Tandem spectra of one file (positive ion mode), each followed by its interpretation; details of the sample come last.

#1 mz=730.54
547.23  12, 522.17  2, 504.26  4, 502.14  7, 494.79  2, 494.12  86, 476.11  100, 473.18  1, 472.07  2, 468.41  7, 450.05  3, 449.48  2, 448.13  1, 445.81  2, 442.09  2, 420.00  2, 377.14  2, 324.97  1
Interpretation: Tentative composition C40H77NO8P+. A better scan would help confirm this. Eluted at 18.6 min.

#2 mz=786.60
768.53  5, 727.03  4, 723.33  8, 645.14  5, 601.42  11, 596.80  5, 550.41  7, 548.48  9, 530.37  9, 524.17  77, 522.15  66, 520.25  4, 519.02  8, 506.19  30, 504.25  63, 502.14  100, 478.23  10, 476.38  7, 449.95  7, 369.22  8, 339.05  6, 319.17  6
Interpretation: Fragment formulas: 601.42 C33H62O7P+, 476.38 C29H50NO4+. Tentative composition C44H85NO8P+. Eluted at 27.1 min.

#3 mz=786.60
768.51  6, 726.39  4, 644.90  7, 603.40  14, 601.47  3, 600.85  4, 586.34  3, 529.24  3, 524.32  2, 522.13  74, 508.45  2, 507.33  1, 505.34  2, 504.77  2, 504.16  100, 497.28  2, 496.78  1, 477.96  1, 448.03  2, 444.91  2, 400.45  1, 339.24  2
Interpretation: Tentative composition C44H85NO8P+. A better scan would help confirm this. Eluted at 24.6 min.

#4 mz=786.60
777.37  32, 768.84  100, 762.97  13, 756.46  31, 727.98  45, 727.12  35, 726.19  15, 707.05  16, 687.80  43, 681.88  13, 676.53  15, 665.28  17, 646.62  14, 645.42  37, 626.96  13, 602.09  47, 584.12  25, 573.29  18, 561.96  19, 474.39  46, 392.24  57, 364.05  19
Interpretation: Tentative composition C44H85NO8P+. Eluted at 43.7 min.

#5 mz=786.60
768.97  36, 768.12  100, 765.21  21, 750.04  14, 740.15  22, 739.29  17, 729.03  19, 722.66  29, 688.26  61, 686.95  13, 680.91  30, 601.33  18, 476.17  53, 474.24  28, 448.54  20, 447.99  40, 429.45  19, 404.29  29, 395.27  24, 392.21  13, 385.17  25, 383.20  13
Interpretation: Main product ions: 404.29 C21H43NO4P+, 395.27 C23H40O3P+. Tentative composition C44H85NO8P+. Eluted at 47.4 min.

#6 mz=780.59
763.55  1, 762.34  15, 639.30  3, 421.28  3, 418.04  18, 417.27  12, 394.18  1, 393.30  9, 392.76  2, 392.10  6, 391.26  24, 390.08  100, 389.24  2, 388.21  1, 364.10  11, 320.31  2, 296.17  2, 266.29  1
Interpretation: Tentative composition C45H83NO7P+. A better scan would help confirm this. Eluted at 30.5 min.

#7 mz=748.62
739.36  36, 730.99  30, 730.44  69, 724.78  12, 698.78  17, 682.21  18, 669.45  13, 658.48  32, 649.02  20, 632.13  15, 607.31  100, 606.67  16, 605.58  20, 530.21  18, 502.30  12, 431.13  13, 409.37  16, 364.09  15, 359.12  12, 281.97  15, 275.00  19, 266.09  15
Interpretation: Tentative composition C42H87NO7P+. A better scan would help confirm this. Eluted at 35.2 min.

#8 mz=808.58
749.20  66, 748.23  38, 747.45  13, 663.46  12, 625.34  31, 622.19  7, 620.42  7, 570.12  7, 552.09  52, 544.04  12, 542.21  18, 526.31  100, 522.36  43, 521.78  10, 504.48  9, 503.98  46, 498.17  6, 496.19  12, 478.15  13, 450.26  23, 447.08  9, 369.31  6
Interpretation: Assigned ions: 504.48 C33H62NO2+, 450.26 C21H41NO7P+, 369.31 C26H41O+. Tentative composition C46H83NO8P+. Eluted at 22.4 min.

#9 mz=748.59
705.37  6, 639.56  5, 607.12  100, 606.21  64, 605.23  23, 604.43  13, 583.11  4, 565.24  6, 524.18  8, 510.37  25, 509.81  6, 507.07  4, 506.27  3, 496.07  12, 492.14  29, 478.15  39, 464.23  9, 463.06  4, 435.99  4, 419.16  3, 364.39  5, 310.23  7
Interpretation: Tentative composition C41H83NO8P+. Eluted at 27.4 min.

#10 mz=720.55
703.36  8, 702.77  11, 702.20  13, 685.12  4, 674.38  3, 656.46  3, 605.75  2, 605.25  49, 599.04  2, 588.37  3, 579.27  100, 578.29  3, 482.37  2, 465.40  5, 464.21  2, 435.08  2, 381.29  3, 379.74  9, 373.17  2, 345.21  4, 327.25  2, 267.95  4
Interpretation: Tentative composition C39H79NO8P+. Eluted at 29.6 min.

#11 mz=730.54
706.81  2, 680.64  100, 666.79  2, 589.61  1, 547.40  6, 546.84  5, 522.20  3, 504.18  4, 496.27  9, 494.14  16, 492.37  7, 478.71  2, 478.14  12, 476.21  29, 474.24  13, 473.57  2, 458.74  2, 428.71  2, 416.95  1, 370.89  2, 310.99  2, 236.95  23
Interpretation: Tentative composition C40H77NO8P+. Eluted at 19.7 min.

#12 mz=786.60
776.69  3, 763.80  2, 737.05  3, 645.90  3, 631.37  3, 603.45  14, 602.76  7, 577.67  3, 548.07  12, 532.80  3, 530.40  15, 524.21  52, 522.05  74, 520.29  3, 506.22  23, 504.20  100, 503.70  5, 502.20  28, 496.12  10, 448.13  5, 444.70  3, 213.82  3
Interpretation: Tentative composition C44H85NO8P+. Eluted at 26.4 min.

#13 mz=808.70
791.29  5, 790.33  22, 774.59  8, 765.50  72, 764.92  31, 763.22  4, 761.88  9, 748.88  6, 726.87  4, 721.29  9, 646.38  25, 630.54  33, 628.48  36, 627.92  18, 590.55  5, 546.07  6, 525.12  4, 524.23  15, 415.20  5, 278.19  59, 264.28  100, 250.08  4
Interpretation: Tentative composition C49H94NO7+. A better scan would help confirm this. Eluted at 45.1 min.

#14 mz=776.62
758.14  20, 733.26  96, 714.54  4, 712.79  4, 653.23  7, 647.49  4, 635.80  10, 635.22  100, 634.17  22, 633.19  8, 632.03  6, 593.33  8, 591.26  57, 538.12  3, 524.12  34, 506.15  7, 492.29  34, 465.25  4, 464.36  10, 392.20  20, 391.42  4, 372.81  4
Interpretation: Tentative composition C43H87NO8P+. A better scan would help confirm this. Eluted at 31.4 min.

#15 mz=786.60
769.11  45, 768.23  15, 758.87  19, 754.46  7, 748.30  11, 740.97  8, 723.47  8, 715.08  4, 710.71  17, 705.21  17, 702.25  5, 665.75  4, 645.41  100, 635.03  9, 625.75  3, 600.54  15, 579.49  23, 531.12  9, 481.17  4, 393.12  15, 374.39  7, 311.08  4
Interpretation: Tentative composition C44H85NO8P+. Eluted at 42.3 min.

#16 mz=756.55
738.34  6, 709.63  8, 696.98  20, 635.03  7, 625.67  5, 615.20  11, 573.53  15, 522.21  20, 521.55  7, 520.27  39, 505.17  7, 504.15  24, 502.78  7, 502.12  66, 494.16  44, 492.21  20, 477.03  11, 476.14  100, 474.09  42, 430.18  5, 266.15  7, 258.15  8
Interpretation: Tentative composition C42H79NO8P+. Eluted at 19.5 min.

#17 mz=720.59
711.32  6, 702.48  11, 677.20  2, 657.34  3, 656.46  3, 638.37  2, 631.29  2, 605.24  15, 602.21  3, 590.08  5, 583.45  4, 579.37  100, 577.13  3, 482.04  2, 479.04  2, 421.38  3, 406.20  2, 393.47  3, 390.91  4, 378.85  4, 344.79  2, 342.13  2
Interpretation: Tentative composition C40H83NO7P+. Eluted at 28.9 min.

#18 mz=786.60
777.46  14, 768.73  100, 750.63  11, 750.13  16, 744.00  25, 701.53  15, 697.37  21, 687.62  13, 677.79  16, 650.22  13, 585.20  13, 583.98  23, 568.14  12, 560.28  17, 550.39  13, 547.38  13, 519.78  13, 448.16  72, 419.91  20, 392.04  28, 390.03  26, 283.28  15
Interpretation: Tentative composition C44H85NO8P+. Eluted at 48.1 min.

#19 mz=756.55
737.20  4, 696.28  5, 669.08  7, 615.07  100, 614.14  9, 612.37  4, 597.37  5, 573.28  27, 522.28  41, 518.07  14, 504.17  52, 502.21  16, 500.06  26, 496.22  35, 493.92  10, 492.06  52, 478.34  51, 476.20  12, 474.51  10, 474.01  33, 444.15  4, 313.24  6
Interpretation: Assigned ions: 478.34 C28H49NO3P+, 474.51 C33H64N+. Tentative composition C42H79NO8P+. Eluted at 20.4 min.

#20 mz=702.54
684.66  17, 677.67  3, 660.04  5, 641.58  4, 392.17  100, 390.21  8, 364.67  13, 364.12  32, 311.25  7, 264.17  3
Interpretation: Tentative composition C39H77NO7P+. Eluted at 30.1 min.

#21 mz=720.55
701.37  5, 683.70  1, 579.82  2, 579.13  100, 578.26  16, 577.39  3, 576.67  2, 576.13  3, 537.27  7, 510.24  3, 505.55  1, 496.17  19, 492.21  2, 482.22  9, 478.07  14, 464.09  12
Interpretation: Tentative composition C39H79NO8P+. Eluted at 22.6 min.

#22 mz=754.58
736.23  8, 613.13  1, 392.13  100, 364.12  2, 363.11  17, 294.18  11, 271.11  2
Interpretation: Tentative composition C43H81NO7P+. Eluted at 31.7 min.

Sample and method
Source: Homo sapiens
Preparation in this study: Lipid extraction from cultured fibroblasts; lipidomics by LC-MS.
Treatment: human cytomegalovirus infection
Material: fibroblast cells
Data set: MetaboLights MTBLS652 - GNPS Infection-Induced Peroxisome Biogenesis Is a Metabolic Strategy for Herpesvirus Replication
MassIVE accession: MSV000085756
